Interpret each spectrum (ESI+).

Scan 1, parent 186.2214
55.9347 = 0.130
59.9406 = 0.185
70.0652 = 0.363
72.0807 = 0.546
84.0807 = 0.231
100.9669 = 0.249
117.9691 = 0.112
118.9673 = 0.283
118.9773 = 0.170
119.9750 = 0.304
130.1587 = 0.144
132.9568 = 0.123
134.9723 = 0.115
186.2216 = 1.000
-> The ion is C12H28N+. A better scan would help confirm this. tR 1.0 min.

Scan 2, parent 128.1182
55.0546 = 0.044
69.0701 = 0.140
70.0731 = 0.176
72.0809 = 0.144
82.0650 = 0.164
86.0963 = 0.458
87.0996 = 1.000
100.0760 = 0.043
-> Tentative composition C6H14N3+. Much of the strong signal is not assigned to this ion. tR 1.0 min.

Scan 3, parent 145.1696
55.0543 = 0.055 [C4H7+ (loss of C4H14N2)]
62.9292 = 0.230
72.0807 = 0.113 [C4H10N+ (loss of C4H11N)]
100.0758 = 0.049
100.1119 = 1.000 [C6H14N+ (loss of C2H7N)]
121.9661 = 0.560
-> Tentative composition C8H21N2+. (p = 0.71). tR 1.0 min.
Chance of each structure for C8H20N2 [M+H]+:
0.10 1-N,1-N,3-N,3-N-tetramethylbutane-1,3-diamine, CC(CCN(C)C)N(C)C
0.07 N',N'-dimethylhexane-1,6-diamine, CN(C)CCCCCCN
0.04 N,N'-diethylbutane-1,4-diamine, CCNCCCCNCC
0.79 none of these

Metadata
Source: Mus musculus
Mass spectrometer: Q Exactive
Genotype: wild type
Extract: 70% methanol
Material: duodenum
Dataset: BAAT knockout mouse metabolome
MassIVE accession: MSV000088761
